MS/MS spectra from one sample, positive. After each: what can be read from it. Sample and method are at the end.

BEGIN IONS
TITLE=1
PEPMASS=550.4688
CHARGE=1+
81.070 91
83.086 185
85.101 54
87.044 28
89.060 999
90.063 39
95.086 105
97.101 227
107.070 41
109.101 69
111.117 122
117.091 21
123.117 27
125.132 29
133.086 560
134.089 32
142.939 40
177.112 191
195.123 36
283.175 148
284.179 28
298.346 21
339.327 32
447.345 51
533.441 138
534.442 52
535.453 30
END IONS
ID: [M+NH4]+ of C30H60O7; a weak lead is CCCCCCCCC=CCCCCCCCCOCCOCCOCCOCCOCCOCCO or something close to it. Class: Organooxygen compounds. Observed at 8.0 min.
Annotated peaks: 533.441 C30H61O7+ (loss of NH3); 283.175 C12H27O7+; 111.117 C8H15+; 109.101 C8H13+; 107.070 C4H11O3+; 97.101 C7H13+; 95.086 C7H11+; 85.101 C6H13+; 83.086 C6H11+; 81.070 C6H9+
Candidates for C30H60O7 [M+NH4]+, with the chance of each: CCCCCCCCC=CCCCCCCCCOCCOCCOCCOCCOCCOCCO (0.57); other (0.43)

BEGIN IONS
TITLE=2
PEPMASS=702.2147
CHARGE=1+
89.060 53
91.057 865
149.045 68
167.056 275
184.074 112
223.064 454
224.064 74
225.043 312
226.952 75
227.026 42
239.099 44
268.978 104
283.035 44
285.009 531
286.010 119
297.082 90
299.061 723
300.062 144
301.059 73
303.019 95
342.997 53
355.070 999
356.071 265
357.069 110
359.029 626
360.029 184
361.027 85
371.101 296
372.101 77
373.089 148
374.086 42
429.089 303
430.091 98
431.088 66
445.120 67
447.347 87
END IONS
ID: Reads as siloxane background ion. Observed at 8.0 min.

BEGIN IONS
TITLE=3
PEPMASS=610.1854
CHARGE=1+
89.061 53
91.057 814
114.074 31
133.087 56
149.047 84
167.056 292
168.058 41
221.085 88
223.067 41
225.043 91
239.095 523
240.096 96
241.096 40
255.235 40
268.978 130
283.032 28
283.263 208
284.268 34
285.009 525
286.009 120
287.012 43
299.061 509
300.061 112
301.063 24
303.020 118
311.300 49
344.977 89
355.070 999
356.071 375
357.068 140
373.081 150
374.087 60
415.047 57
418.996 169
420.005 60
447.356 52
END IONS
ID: Reads as siloxane background ion. Observed at 8.0 min.

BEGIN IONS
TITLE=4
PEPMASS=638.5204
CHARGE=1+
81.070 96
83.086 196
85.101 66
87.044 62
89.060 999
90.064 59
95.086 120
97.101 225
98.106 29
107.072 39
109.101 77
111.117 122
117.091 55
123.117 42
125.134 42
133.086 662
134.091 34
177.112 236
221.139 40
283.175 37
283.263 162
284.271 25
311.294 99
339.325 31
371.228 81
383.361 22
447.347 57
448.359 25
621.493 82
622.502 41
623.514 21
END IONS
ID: [M+NH4]+ of C34H68O9; a weak lead is CCCCCCCCC=CCCCCCCCCOCCOCCOCCOCCOCCOCCOCCOCCO or something close to it. Class: Organooxygen compounds. Observed at 8.0 min.
Annotated peaks: 621.493 C34H69O9+ (loss of NH3); 371.228 C16H35O9+; 311.294 C20H39O2+; 283.263 C18H35O2+; 125.134 C9H17+; 123.117 C9H15+; 117.091 C6H13O2+; 111.117 C8H15+; 109.101 C8H13+; 97.101 C7H13+; 95.086 C7H11+; 87.044 C4H7O2+; 85.101 C6H13+; 83.086 C6H11+; 81.070 C6H9+
Candidates for C34H68O9 [M+NH4]+, with the chance of each: CCCCCCCCC=CCCCCCCCCOCCOCCOCCOCCOCCOCCOCCOCCO (0.51); CCCCCCCCC=CCCCCCCCCC(O)COCCOCCOCCOCCOCCOCCOCCO (0.06); other (0.43)

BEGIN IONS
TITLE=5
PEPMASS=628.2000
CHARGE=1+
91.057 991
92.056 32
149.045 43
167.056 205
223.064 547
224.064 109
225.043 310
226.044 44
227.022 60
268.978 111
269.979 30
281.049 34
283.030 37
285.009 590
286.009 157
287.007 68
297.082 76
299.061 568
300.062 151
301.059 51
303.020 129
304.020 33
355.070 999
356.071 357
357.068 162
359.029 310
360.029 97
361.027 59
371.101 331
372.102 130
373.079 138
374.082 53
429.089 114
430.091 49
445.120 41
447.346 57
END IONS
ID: Reads as siloxane background ion. Observed at 8.0 min.

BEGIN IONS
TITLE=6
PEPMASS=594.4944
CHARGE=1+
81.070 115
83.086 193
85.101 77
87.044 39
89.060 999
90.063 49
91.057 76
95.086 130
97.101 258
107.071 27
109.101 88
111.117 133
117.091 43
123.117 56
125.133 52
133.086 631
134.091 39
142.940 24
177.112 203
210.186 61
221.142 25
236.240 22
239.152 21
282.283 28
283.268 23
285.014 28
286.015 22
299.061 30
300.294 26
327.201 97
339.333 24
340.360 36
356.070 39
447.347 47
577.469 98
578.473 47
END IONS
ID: [M+NH4]+ of C32H64O8; a weak lead is CCCCCCCCC=CCCCCCCCCOCCOCCOCCOCCOCCOCCOCCO or something close to it. Class: Organooxygen compounds. Observed at 8.0 min.
Annotated peaks: 577.469 C32H65O8+ (loss of NH3); 327.201 C14H31O8+; 210.186 C13H24NO+; 125.133 C9H17+; 123.117 C9H15+; 117.091 C6H13O2+; 111.117 C8H15+; 109.101 C8H13+; 97.101 C7H13+; 95.086 C7H11+; 85.101 C6H13+; 83.086 C6H11+; 81.070 C6H9+
Candidates for C32H64O8 [M+NH4]+, with the chance of each: CCCCCCCCC=CCCCCCCCCOCCOCCOCCOCCOCCOCCOCCO (0.55); other (0.45)

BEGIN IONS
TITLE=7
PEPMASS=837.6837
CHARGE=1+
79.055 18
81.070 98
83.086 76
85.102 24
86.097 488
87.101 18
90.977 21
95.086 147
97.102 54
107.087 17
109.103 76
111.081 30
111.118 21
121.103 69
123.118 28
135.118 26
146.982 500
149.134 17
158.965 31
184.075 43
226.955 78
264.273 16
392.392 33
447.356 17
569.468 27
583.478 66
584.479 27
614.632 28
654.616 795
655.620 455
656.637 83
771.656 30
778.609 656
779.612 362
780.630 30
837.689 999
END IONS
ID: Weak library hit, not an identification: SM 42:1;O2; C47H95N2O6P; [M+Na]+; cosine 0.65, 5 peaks. Losses from the precursor: C3H9N to 778.609. Fragments with one fitting formula: 121.103 C9H13+, 109.103 C8H13+, 97.102 C7H13+, 86.097 C5H12N+, 83.086 C6H11+, 81.070 C6H9+. Observed at 8.0 min.

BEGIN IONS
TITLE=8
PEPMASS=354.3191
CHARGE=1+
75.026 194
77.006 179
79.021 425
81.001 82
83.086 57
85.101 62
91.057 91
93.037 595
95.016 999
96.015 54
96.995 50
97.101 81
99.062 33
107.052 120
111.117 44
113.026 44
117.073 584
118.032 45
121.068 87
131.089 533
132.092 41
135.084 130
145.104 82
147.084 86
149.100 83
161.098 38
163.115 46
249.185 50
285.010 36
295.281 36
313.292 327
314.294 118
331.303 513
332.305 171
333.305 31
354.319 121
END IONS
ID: Fragments with one fitting formula: 97.101 C7H13+, 85.101 C6H13+, 83.086 C6H11+. Observed at 8.0 min.

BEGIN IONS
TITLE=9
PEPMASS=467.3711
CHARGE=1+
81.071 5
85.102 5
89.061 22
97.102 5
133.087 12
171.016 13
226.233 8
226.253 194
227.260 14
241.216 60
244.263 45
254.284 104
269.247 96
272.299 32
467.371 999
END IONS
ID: Composition C26H52NaO5+; not identified further. This ion alone may not settle the call. Observed at 8.1 min.

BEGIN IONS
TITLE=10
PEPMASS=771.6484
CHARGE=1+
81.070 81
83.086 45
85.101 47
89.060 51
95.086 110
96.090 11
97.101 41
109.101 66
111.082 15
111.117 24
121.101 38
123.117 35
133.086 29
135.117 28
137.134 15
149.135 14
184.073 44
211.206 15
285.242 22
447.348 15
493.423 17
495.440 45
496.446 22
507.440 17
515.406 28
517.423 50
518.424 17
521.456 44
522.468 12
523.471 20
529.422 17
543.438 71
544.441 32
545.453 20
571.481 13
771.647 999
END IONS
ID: Fragments with one fitting formula: 137.134 C10H17+, 111.117 C8H15+, 97.101 C7H13+, 89.060 C4H9O2+, 85.101 C6H13+, 83.086 C6H11+. Observed at 8.1 min.

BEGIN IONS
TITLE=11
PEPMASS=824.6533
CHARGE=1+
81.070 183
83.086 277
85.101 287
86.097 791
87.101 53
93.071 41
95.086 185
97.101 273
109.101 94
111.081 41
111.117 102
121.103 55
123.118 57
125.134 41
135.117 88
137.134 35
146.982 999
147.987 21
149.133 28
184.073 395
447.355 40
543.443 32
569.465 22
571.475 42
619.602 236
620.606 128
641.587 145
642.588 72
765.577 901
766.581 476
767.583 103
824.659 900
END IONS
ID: Ion formula probably C48H91NO7P+. Class: Glycerophospholipids. This ion alone may not settle the call. Observed at 8.1 min.
Annotated peaks: 824.659 C48H91NO7P+ (precursor); 766.581 C44H81NO7P+ (loss of C4H10); 765.577 C45H82O7P+ (loss of C3H9N); 641.587 C43H77O3+ (loss of C5H14NO4P); 620.606 C44H78N+; 619.602 C41H79O3+; 571.475 C37H63O4+; 184.073 C5H15NO4P+; 135.117 C10H15+; 125.134 C9H17+; 123.118 C9H15+; 121.103 C9H13+; 111.117 C8H15+; 111.081 C7H11O+; 109.101 C8H13+; 97.101 C7H13+; 95.086 C7H11+; 93.071 C7H9+; 86.097 C5H12N+; 85.101 C6H13+; 83.086 C6H11+; 81.070 C6H9+

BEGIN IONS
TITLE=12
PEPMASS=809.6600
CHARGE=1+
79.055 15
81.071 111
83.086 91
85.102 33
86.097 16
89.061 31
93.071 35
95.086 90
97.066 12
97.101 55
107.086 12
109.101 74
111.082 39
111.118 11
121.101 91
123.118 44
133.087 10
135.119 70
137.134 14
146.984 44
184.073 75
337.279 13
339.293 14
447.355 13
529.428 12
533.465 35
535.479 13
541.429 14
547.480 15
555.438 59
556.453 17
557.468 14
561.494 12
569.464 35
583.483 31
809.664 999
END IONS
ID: Fragments with one fitting formula: 137.134 C10H17+, 123.118 C9H15+, 111.118 C8H15+, 107.086 C8H11+, 97.101 C7H13+, 93.071 C7H9+, 89.061 C4H9O2+, 86.097 C5H12N+, 85.102 C6H13+, 83.086 C6H11+, 81.071 C6H9+, 79.055 C6H7+. Observed at 8.1 min.

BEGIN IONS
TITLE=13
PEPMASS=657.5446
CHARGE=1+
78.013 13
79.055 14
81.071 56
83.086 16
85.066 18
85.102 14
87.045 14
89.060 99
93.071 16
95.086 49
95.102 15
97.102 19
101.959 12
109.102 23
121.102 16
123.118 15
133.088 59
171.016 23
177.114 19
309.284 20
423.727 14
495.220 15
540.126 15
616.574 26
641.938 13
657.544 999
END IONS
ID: Fragments with one fitting formula: 123.118 C9H15+, 121.102 C9H13+, 109.102 C8H13+, 97.102 C7H13+, 95.086 C7H11+, 93.071 C7H9+, 89.060 C4H9O2+, 87.045 C4H7O2+, 85.102 C6H13+, 83.086 C6H11+, 81.071 C6H9+, 79.055 C6H7+. Observed at 8.1 min.

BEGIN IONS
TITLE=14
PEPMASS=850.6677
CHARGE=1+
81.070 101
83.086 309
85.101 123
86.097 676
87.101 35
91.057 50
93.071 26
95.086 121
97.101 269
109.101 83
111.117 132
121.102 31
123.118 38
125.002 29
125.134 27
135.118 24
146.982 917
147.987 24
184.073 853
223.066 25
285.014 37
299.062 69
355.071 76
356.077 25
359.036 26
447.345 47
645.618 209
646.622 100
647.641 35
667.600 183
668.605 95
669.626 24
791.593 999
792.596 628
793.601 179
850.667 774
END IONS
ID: A weak lead: PC O-42:5, C50H92NO7P, [M+H]+. Observed at 8.1 min.
Annotated peaks: 850.667 C50H93NO7P+ (precursor); 792.596 C46H83NO7P+ (loss of C4H10); 791.593 C47H84O7P+ (loss of C3H9N); 645.618 C43H81O3+; 447.345 C28H47O4+; 184.073 C5H15NO4P+; 111.117 C8H15+; 109.101 C8H13+; 97.101 C7H13+; 95.086 C7H11+; 86.097 C5H12N+; 85.101 C6H13+; 83.086 C6H11+; 81.070 C6H9+

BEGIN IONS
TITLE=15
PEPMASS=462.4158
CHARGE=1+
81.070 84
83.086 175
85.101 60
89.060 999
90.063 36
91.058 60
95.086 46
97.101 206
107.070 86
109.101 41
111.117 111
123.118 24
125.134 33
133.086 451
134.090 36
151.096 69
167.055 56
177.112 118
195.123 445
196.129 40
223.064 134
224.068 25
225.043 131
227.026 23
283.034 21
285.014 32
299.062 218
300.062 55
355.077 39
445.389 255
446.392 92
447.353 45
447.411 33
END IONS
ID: [M+NH4]+ of C26H52O5; a weak lead is 2-[2-[2-(2-octadec-9-enoxyethoxy)ethoxy]ethoxy]ethanol, CCCCCCCCC=CCCCCCCCCOCCOCCOCCOCCO or something close to it. Class: Organooxygen compounds. Observed at 8.1 min.
Annotated peaks: 445.389 C26H53O5+ (loss of NH3); 195.123 C8H19O5+; 151.096 C6H15O4+; 111.117 C8H15+; 109.101 C8H13+; 107.070 C4H11O3+; 97.101 C7H13+; 95.086 C7H11+; 85.101 C6H13+; 83.086 C6H11+; 81.070 C6H9+
Candidates for C26H52O5 [M+NH4]+, with the chance of each: 2-[2-[2-(2-octadec-9-enoxyethoxy)ethoxy]ethoxy]ethanol, CCCCCCCCC=CCCCCCCCCOCCOCCOCCOCCO (0.61); other (0.39)

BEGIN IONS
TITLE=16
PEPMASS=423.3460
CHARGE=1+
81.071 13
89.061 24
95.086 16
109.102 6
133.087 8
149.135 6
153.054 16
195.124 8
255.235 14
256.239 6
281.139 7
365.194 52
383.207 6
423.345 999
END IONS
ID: Composition C24H48NaO4+; not identified further. This ion alone may not settle the call. Observed at 8.1 min.

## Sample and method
Mass spectrometer: Q Exactive
Study design: Hair follicle extracts were analysed to detect propimycin, a cyclic peptide potentially produced by Propionibacterium acnes in skin pores. Untargeted LC-MS was combined with targeted analysis. Samples include patient follicle extracts, colony samples, blanks and standards.
Sample metadata: run type: blank
Dataset: hair follicles propimycin detection
